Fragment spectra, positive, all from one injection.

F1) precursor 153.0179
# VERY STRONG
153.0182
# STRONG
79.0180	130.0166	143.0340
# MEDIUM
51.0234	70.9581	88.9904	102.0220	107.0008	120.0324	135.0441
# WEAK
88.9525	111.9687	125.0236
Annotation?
Mass differences fit CO to 125.0236, C2H2O3 to 79.0180. [M+H-H2O]+ of C7H6O5: Gallic acid, O=C(O)c1cc(O)c(O)c(O)c1, or an isomer much like it. Elutes at 12.6 min.

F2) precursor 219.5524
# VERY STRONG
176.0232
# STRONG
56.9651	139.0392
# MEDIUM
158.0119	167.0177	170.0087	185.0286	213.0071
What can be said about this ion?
Not annotated. Elutes at 13.2 min.

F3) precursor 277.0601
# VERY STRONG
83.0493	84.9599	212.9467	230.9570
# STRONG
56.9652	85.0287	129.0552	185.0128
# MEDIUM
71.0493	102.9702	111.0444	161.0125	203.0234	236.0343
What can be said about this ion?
Fragments with one fitting formula: 129.0552 C6H9O3+, 111.0444 C6H7O2+, 85.0287 C4H5O2+, 83.0493 C5H7O+, 71.0493 C4H7O+. Elutes at 15.0 min.

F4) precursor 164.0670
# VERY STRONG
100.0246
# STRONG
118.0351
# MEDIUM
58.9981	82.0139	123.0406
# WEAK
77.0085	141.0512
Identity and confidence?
Reads as magnesium adduct ion (MgC6H10N3O+). Confidence 0.56. Elutes at 15.9 min.

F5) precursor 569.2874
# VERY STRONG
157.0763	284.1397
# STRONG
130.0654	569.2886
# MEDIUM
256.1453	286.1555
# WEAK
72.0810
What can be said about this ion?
Tentatively Eurocristatine, CC(C)C1NC(=O)C2CC3(C45CC6C(=O)NC(C(C)C)C(=O)N6C4Nc4ccccc45)c4ccccc4NC3N2C1=O or a related isomer (C32H36N6O4, [M+H]+). Class: Indoles and derivatives. Confidence 0.68. Elutes at 16.0 min.
Candidates for C32H36N6O4 [M+H]+, with the chance of each: 0.68 Eurocristatine, CC(C)C1NC(=O)C2CC3(C45CC6C(=O)NC(C(C)C)C(=O)N6C4Nc4ccccc45)c4ccccc4NC3N2C1=O | 0.32 none of these

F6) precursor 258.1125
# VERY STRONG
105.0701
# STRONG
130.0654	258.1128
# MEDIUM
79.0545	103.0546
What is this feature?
Tentatively O=C(O)c1ccc(O)c(NCCc2ccccc2)c1 or a related isomer (C15H15NO3, [M+H]+). Confidence 0.61. Elutes at 16.1 min.
Candidates for C15H15NO3 [M+H]+, with the chance of each: 0.40 O=C(O)c1ccc(O)c(NCCc2ccccc2)c1 | 0.06 6-methyl-4-oxo-1-(2-phenylethyl)pyridine-3-carboxylic acid, Cc1cc(=O)c(C(=O)O)cn1CCc1ccccc1 | 0.54 none of these

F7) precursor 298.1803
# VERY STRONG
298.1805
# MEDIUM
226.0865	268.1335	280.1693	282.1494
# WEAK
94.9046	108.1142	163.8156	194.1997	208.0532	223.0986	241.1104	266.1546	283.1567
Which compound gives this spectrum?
Mass differences fit H2O to 280.1693, CH4O to 266.1546. [M+H]+ of C19H23NO2; best candidate, uncertain: 5,5-dimethyl-8-pentylchromeno[4,3-c]pyridin-10-ol, CCCCCc1cc(O)c2c(c1)OC(C)(C)c1ccncc1-2. Confidence 0.57. Elutes at 16.1 min.
Candidates for C19H23NO2 [M+H]+, with the chance of each: 0.57 5,5-dimethyl-8-pentylchromeno[4,3-c]pyridin-10-ol, CCCCCc1cc(O)c2c(c1)OC(C)(C)c1ccncc1-2 | 0.43 none of these

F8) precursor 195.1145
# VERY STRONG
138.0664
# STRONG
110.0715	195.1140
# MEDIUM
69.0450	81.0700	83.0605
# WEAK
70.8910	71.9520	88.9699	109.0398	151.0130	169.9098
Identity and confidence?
Fragments with one fitting formula: 83.0605 C4H7N2+, 81.0700 C6H9+, 69.0450 C3H5N2+. Elutes at 16.1 min.

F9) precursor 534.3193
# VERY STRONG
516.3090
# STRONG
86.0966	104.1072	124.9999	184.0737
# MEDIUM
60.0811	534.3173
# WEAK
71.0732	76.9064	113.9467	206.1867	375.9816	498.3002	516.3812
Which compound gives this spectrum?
Mass differences fit H2O to 516.3090. Likely the lipid PC 18:2 (C26H48NO8P, [M+H]+). Confidence 0.76. Elutes at 16.4 min.

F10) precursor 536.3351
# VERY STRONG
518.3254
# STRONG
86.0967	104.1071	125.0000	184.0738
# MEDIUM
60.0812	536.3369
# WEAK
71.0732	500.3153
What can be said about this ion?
Mass differences fit H2O to 518.3254. A weak lead: LPC 18:2;O, C26H50NO8P, [M+H]+. Confidence 0.91. Elutes at 16.6 min.

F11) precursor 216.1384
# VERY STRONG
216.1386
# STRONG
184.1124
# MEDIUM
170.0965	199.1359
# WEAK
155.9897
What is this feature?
Mass differences fit CH4O to 184.1124, C2H6O to 170.0965. Likely formula C14H17NO ([M+H]+, ion C14H18NO+). Class: Quinolines and derivatives. Confidence 0.86. Elutes at 16.7 min.

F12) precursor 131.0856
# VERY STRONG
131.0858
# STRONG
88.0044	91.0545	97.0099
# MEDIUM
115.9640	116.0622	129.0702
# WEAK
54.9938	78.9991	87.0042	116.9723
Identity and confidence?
Best ion formula, uncertain: C10H11+. Elutes at 16.8 min.

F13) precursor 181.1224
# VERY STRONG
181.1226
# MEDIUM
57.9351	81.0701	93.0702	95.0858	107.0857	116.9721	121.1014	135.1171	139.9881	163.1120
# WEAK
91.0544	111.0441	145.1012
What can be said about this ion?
Mass differences fit H2O to 163.1120, 2 H2O to 145.1012, CH2O2 to 135.1171, C2H4O2 to 121.1014. Assigned ions: 163.1120 C11H15O+, 135.1171 C10H15+, 107.0857 C8H11+, 93.0702 C7H9+. [M+H]+ of C11H16O2, probably Dihydroactinidiolide, CC1(C)CCCC2(C)OC(=O)C=C12. Confidence 0.87. Elutes at 16.9 min.
Candidates for C11H16O2 [M+H]+, with the chance of each: 0.87 Dihydroactinidiolide, CC1(C)CCCC2(C)OC(=O)C=C12 | 0.13 none of these

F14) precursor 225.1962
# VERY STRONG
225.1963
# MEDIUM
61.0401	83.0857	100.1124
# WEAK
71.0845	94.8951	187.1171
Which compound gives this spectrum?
[M+H]+ of C13H24N2O; best candidate, uncertain: Dicyclohexylurea, O=C(NC1CCCCC1)NC1CCCCC1. Class: Organic carbonic acids and derivatives. Confidence 0.62. Elutes at 17.0 min.
Candidates for C13H24N2O [M+H]+, with the chance of each: 0.62 Dicyclohexylurea, O=C(NC1CCCCC1)NC1CCCCC1 | 0.38 none of these

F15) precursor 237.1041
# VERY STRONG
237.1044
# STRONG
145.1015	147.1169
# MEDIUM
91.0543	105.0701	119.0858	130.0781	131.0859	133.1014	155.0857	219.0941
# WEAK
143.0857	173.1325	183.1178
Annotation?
Mass differences fit H2O to 219.0941. Fragments with one fitting formula: 147.1169 C11H15+, 145.1015 C11H13+, 133.1014 C10H13+, 131.0859 C10H11+, 105.0701 C8H9+. Candidate ion formulas, none certain: C14H18ClO+ (score 0.78, explains 94%); C15H18K+ (score 0.10, explains 88%). Elutes at 17.1 min.

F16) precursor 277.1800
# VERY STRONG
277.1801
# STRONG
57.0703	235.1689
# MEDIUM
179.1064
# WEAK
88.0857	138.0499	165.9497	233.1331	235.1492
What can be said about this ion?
Mass differences fit C2H2O to 235.1689. Tentatively (2,6-ditert-butyl-4-formylphenyl) acetate, CC(=O)Oc1c(C(C)(C)C)cc(C=O)cc1C(C)(C)C or a related isomer (C17H24O3, [M+H]+). Confidence 0.50. Elutes at 17.2 min.
Candidates for C17H24O3 [M+H]+, with the chance of each: 0.28 (2,6-ditert-butyl-4-formylphenyl) acetate, CC(=O)Oc1c(C(C)(C)C)cc(C=O)cc1C(C)(C)C | 0.05 (2,4-ditert-butyl-6-formylphenyl) acetate, CC(=O)Oc1c(C=O)cc(C(C)(C)C)cc1C(C)(C)C | 0.03 (3,6-ditert-butyl-2-formylphenyl) acetate, CC(=O)Oc1c(C(C)(C)C)ccc(C(C)(C)C)c1C=O | 0.03 CC(=O)OC=C1C=C(C(C)(C)C)C(=O)C(C(C)(C)C)=C1 | 0.61 none of these

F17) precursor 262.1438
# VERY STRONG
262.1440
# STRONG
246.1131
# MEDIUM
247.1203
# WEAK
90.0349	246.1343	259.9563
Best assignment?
Peaks explained: 246.1131 C14H16NO3+, 90.0349 C6H4N+. Likely formula C15H19NO3 ([M+H]+, ion C15H20NO3+). Confidence 0.76. Elutes at 17.2 min.

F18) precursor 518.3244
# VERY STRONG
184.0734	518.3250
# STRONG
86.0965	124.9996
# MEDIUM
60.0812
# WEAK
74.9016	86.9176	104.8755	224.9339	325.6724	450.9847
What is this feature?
Likely formula C26H48NO7P ([M+H]+, ion C26H49NO7P+). Class: Glycerophospholipids. Confidence 0.77. Elutes at 17.3 min.

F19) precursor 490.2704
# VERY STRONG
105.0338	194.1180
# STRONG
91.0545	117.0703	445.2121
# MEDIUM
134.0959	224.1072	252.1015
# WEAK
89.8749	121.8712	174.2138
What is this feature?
Mass differences fit C2H7N to 445.2121. Best ion formula, uncertain: C29H36N3O4+. Confidence 0.80. Elutes at 17.4 min.

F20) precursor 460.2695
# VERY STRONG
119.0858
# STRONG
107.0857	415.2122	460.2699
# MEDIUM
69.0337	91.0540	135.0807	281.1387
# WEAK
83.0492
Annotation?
Mass differences fit C2H7N to 415.2122. Best ion formula, uncertain: C26H38NO6+. A better scan would help confirm this. Confidence 0.73. Elutes at 17.4 min.

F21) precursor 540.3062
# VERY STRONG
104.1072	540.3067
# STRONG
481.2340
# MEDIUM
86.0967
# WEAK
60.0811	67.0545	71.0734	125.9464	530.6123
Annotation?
Mass differences fit C3H9N to 481.2340. Likely formula C26H48NO7P ([M+Na]+, ion C26H48NNaO7P+). Class: Glycerophospholipids. Confidence 0.97. Elutes at 17.4 min.

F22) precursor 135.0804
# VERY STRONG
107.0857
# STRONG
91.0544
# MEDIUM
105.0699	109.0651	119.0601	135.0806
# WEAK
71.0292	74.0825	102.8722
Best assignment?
Mass differences fit CO to 107.0857. Likely formula C9H10O ([M+H]+, ion C9H11O+). Class: Benzene and substituted derivatives. Confidence 0.86. Elutes at 17.4 min.
Candidates for C9H10O [M+H]+, with the chance of each: 0.15 3,4-Dimethylbenzaldehyde, Cc1ccc(C=O)cc1C | 0.07 2,4-Dimethylbenzaldehyde, Cc1ccc(C=O)c(C)c1 | 0.04 3,5-Dimethylbenzaldehyde, Cc1cc(C)cc(C=O)c1 | 0.74 none of these

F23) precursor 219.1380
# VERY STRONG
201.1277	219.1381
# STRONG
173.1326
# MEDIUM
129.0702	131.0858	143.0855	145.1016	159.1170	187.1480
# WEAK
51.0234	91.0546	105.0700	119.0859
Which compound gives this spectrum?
Mass differences fit H2O to 201.1277, CH2O2 to 173.1326, C2H4O2 to 159.1170. Main product ions: 201.1277 C14H17O+, 173.1326 C13H17+, 159.1170 C12H15+. Tentatively Pterosin B, Cc1cc2c(c(C)c1CCO)C(=O)C(C)C2 or a related isomer (C14H18O2, [M+H]+). Confidence 0.62. Elutes at 17.6 min.
Candidates for C14H18O2 [M+H]+, with the chance of each: 0.45 Pterosin B, Cc1cc2c(c(C)c1CCO)C(=O)C(C)C2 | 0.03 5-ethyl-3-hydroxy-3,8-dimethyl-1,2-dihydroazulen-6-one, CCc1cc2c(c(C)cc1=O)CCC2(C)O | 0.52 none of these

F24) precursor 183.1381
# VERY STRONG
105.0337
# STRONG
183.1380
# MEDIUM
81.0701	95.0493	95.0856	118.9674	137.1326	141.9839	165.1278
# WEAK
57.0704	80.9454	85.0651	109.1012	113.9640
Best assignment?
Mass differences fit CH2O2 to 137.1326. Assigned ions: 137.1326 C10H17+, 95.0856 C7H11+. Best ion formula, uncertain: C11H19O2+. Much of the strong signal is not assigned to this ion. Elutes at 17.6 min.

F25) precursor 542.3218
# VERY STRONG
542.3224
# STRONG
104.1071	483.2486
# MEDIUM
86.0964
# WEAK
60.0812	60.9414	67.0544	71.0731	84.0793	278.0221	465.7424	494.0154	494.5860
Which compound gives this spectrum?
Mass differences fit C3H9N to 483.2486. Likely formula C26H50NO7P ([M+Na]+, ion C26H50NNaO7P+). Class: Glycerophospholipids. Confidence 0.94. Elutes at 17.9 min.

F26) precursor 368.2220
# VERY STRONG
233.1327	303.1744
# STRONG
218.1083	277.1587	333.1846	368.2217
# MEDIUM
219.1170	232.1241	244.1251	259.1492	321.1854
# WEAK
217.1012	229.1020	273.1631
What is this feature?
Mass differences fit H2O + NH3 to 333.1846, C3H9NO2 to 277.1587. Best ion formula, uncertain: C23H30NO3+. Confidence 0.73. Elutes at 17.9 min.

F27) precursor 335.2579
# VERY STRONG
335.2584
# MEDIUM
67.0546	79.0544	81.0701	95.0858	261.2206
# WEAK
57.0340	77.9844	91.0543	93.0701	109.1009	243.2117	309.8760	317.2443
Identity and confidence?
Fragments: 95.0858 C7H11+, 67.0546 C5H7+. A weak lead: MG 18:3, C21H36O4, [M+H-H2O]+. Confidence 0.60. Elutes at 18.0 min.

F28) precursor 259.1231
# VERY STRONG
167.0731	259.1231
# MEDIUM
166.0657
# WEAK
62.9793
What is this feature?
Likely formula C18H14N2 ([M+H]+, ion C18H15N2+). Confidence 0.89. Elutes at 18.1 min.
Candidates for C18H14N2 [M+H]+, with the chance of each: 0.07 2-(9H-carbazol-4-yl)aniline, Nc1ccccc1-c1cccc2[nH]c3ccccc3c12 | 0.05 4-carbazol-9-ylaniline, Nc1ccc(-n2c3ccccc3c3ccccc32)cc1 | 0.88 none of these

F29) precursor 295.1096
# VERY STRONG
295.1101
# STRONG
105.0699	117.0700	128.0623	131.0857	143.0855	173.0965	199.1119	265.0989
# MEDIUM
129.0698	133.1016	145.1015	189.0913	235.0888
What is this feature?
Mass differences fit CH2O to 265.0989, C2H4O2 to 235.0888. Main product ions: 265.0989 C15H18ClO2+, 199.1119 C14H15O+, 173.0965 C12H13O+, 143.0855 C11H11+, 117.0700 C9H9+, 105.0699 C8H9+. Best ion formula, uncertain: C16H20ClO3+. Confidence 0.71. Elutes at 18.1 min.

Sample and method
Organism: Camellia sinensis
MS platform: Thermo Q-Exactive Focus
Study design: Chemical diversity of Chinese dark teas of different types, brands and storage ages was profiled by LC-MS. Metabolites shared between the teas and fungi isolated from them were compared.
Sample: factory: Guangxi Wuzhou Maosheng Tea Industry Co. Ltd; material: dark tea leaves; treatment: Liubao tea; time: 3 years storage
Study: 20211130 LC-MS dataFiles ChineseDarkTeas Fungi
Keywords: Chinese dark teas, fungi
